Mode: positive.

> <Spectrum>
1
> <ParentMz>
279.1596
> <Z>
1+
149.0238   100 = C8H5O3+
279.1568   14 = precursor
$$$$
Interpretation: C16H23O4+; most likely C16H22O4 as [M+H]+. No structure assigned. Likely class: Benzene and substituted derivatives. Elutes at 9.8 min.
Structure candidates for C16H22O4 [M+H]+, most likely first: Dibutyl phthalate, CCCCOC(=O)c1ccccc1C(=O)OCCCC (0.30) | Diisobutyl phthalate, CC(C)COC(=O)c1ccccc1C(=O)OCC(C)C (0.11) | MEHP, CCCCC(CC)COC(=O)c1ccccc1C(=O)O (0.07) | Octyl hydrogen phthalate, CCCCCCCCOC(=O)c1ccccc1C(=O)O (0.05) | something else (0.47)

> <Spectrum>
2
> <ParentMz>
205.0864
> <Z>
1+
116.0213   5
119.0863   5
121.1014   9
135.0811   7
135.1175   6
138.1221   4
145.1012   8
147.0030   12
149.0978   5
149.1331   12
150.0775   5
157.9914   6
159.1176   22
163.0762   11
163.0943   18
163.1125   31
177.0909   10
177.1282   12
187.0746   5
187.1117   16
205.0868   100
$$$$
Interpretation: Tentative composition C12H13O3+. This scan alone may not settle the call. Elutes at 9.8 min.

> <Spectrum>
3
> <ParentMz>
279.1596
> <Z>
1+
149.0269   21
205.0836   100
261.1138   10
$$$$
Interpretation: Tentatively Dibutyl phthalate, CCCCOC(=O)c1ccccc1C(=O)OCCCC or a related isomer (C16H22O4, [M+H]+). Much of the strong signal is not assigned to this ion. Elutes at 10.1 min.

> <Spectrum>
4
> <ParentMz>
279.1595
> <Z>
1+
149.0237   100 = C8H5O3+
279.1577   15 = precursor
$$$$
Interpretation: Tentatively Dibutyl phthalate, CCCCOC(=O)c1ccccc1C(=O)OCCCC or a related isomer (C16H22O4, [M+H]+). Likely class: Benzene and substituted derivatives. Elutes at 9.2 min.
Structure candidates for C16H22O4 [M+H]+, most likely first: Dibutyl phthalate, CCCCOC(=O)c1ccccc1C(=O)OCCCC (0.34) | Octyl hydrogen phthalate, CCCCCCCCOC(=O)c1ccccc1C(=O)O (0.07) | Diisobutyl phthalate, CC(C)COC(=O)c1ccccc1C(=O)OCC(C)C (0.05) | something else (0.54)

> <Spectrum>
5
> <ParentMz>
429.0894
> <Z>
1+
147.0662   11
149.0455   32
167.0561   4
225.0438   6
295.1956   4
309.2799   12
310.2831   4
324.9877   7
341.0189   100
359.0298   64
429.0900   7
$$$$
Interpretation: Reads as siloxane background ion. Elutes at 9.4 min.

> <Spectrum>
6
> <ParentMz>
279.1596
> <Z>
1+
149.0237   100 = C8H5O3+
279.1579   15 = precursor
$$$$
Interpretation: Tentatively Dibutyl phthalate, CCCCOC(=O)c1ccccc1C(=O)OCCCC or a related isomer (C16H22O4, [M+H]+). Likely class: Benzene and substituted derivatives. Elutes at 10.1 min.
Structure candidates for C16H22O4 [M+H]+, most likely first: Dibutyl phthalate, CCCCOC(=O)c1ccccc1C(=O)OCCCC (0.52) | Diisobutyl phthalate, CC(C)COC(=O)c1ccccc1C(=O)OCC(C)C (0.07) | MEHP, CCCCC(CC)COC(=O)c1ccccc1C(=O)O (0.05) | something else (0.36)

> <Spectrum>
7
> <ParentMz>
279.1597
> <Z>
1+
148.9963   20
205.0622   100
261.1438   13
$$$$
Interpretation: Ion formula C16H23O4+; adduct and structure open. This scan alone may not settle the call. Much of the strong signal is not assigned to this ion. Elutes at 9.0 min.

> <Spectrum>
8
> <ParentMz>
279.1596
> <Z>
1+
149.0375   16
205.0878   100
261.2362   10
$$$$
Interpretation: Ion formula C16H23O4+; adduct and structure open. This scan alone may not settle the call. Elutes at 9.8 min.

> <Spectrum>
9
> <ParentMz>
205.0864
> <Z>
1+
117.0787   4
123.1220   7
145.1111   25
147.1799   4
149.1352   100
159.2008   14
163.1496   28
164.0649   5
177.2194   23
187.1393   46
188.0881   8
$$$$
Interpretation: Tentative composition C12H13O3+. This scan alone may not settle the call. Much of the strong signal is not assigned to this ion. Elutes at 10.5 min.

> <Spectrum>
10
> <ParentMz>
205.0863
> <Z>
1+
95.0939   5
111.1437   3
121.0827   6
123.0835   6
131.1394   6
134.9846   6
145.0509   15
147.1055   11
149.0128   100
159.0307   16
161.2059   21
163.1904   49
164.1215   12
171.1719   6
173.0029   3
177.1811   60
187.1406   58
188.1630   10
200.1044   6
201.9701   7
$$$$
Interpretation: Tentative composition C12H13O3+. This scan alone may not settle the call. Much of the strong signal is not assigned to this ion. Elutes at 9.3 min.

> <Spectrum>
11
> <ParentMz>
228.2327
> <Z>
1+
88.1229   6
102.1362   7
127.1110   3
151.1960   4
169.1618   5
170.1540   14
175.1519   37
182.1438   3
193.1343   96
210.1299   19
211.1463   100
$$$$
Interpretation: Tentative composition C14H30NO+. This scan alone may not settle the call. Elutes at 10.1 min.

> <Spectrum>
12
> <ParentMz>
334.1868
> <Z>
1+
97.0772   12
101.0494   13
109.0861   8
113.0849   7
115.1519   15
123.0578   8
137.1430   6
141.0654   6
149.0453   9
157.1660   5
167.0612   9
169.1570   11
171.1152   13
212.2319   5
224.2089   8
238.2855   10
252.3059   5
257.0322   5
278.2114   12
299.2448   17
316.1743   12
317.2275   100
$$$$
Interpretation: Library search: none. Formula: undetermined. Fragments with one fitting formula: 149.0453 C5H9O5+. Elutes at 10.4 min.

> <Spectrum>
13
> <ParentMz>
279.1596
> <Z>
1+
149.0237   100 = C8H5O3+
279.1577   15 = precursor
$$$$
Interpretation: C16H23O4+; most likely C16H22O4 as [M+H]+. No structure assigned. Likely class: Benzene and substituted derivatives. Elutes at 10.2 min.
Structure candidates for C16H22O4 [M+H]+, most likely first: Dibutyl phthalate, CCCCOC(=O)c1ccccc1C(=O)OCCCC (0.27) | Diisobutyl phthalate, CC(C)COC(=O)c1ccccc1C(=O)OCC(C)C (0.05) | Octyl hydrogen phthalate, CCCCCCCCOC(=O)c1ccccc1C(=O)O (0.05) | something else (0.63)

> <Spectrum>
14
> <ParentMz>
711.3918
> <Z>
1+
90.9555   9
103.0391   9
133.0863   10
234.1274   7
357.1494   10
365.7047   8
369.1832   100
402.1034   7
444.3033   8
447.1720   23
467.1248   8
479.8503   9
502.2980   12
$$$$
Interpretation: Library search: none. Formula: undetermined. Fragments with one fitting formula: 133.0863 C6H13O3+, 103.0391 C4H7O3+. Elutes at 9.8 min.

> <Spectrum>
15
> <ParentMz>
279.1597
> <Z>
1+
149.0238   100 = C8H5O3+
279.1582   12 = precursor
$$$$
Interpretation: Tentatively Dibutyl phthalate, CCCCOC(=O)c1ccccc1C(=O)OCCCC or a related isomer (C16H22O4, [M+H]+). Likely class: Benzene and substituted derivatives. Elutes at 10.4 min.
Structure candidates for C16H22O4 [M+H]+, most likely first: Dibutyl phthalate, CCCCOC(=O)c1ccccc1C(=O)OCCCC (0.33) | Diisobutyl phthalate, CC(C)COC(=O)c1ccccc1C(=O)OCC(C)C (0.06) | Octyl hydrogen phthalate, CCCCCCCCOC(=O)c1ccccc1C(=O)O (0.06) | something else (0.55)

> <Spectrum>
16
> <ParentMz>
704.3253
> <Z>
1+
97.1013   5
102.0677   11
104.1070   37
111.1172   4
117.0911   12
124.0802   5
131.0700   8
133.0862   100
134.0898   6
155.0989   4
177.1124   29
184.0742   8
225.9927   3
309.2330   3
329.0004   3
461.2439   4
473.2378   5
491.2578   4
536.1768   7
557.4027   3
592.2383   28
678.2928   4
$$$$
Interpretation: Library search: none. Formula: undetermined. Fragments with one fitting formula: 133.0862 C6H13O3+, 117.0911 C6H13O2+, 104.1070 C5H14NO+, 97.1013 C7H13+. Often a marker: 133.0862 (polyethylene glycol unit), 104.1070 (choline); isomers are possible. Elutes at 9.9 min.

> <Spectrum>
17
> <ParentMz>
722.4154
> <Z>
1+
191.1439   3 = C13H19O+
213.1261   22 = C13H18NaO+
532.2805   61
533.2822   4
722.4172   100 = precursor
$$$$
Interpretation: [M+Na]+ of C42H57N3O6; best candidate, uncertain: Antioxidant TH-1790, Cc1cc(C(C)(C)C)c(O)c(C)c1Cn1c(=O)n(Cc2c(C)cc(C(C)(C)C)c(O)c2C)c(=O)n(Cc2c(C)cc(C(C)(C)C)c(O)c2C)c1=O. Likely class: Benzene and substituted derivatives. Elutes at 10.5 min.
Structure candidates for C42H57N3O6 [M+Na]+, most likely first: Antioxidant TH-1790, Cc1cc(C(C)(C)C)c(O)c(C)c1Cn1c(=O)n(Cc2c(C)cc(C(C)(C)C)c(O)c2C)c(=O)n(Cc2c(C)cc(C(C)(C)C)c(O)c2C)c1=O (0.57) | CCc1cc(Cn2c(=O)n(Cc3cc(CC)c(O)c(C(C)(C)C)c3)c(=O)n(Cc3cc(CC)c(O)c(C(C)(C)C)c3)c2=O)cc(C(C)(C)C)c1O (0.04) | CC(C)c1cc(Cn2c(=O)n(Cc3cc(C(C)C)c(O)c(C(C)C)c3)c(=O)n(Cc3cc(C(C)C)c(O)c(C(C)C)c3)c2=O)cc(C(C)C)c1O (0.04) | something else (0.35)

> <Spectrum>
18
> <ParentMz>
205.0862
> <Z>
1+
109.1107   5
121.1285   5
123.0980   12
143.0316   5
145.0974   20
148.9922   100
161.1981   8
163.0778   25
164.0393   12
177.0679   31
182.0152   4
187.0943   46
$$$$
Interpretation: Tentative composition C12H13O3+. This scan alone may not settle the call. Much of the strong signal is not assigned to this ion. Elutes at 10.3 min.

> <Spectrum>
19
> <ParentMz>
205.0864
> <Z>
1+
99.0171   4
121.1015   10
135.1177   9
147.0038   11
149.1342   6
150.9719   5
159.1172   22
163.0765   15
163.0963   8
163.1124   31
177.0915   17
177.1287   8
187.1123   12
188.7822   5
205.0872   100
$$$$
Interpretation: Tentative composition C12H13O3+. This scan alone may not settle the call. Elutes at 10.5 min.

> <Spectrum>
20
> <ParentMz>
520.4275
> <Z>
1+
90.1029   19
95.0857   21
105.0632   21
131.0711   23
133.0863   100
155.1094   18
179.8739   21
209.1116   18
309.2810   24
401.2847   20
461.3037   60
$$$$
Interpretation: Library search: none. Formula: undetermined. Fragments with one fitting formula: 133.0863 C6H13O3+, 131.0711 C6H11O3+, 95.0857 C7H11+, 90.1029 C3H12N3+. Often a marker: 133.0863 (polyethylene glycol unit); isomers are possible. Elutes at 10.2 min.

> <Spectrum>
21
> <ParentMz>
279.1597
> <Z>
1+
149.0238   100 = C8H5O3+
279.1570   12 = precursor
$$$$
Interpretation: Tentatively Dibutyl phthalate, CCCCOC(=O)c1ccccc1C(=O)OCCCC or a related isomer (C16H22O4, [M+H]+). Likely class: Benzene and substituted derivatives. Elutes at 9.4 min.
Structure candidates for C16H22O4 [M+H]+, most likely first: Dibutyl phthalate, CCCCOC(=O)c1ccccc1C(=O)OCCCC (0.52) | Diisobutyl phthalate, CC(C)COC(=O)c1ccccc1C(=O)OCC(C)C (0.07) | MEHP, CCCCC(CC)COC(=O)c1ccccc1C(=O)O (0.05) | something else (0.36)

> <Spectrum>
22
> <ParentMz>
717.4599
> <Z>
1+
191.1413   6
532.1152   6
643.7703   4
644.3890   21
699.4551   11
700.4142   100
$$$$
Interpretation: Tentative composition C42H61N4O6+. This scan alone may not settle the call. Elutes at 10.5 min.

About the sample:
Acquired on: LTQ Velos ETD
Study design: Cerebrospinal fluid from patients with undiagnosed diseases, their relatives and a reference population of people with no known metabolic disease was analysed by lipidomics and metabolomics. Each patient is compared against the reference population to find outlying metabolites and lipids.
Run type: pooled QC
Method: LC-MS/MS lipidomics, positive mode
Title: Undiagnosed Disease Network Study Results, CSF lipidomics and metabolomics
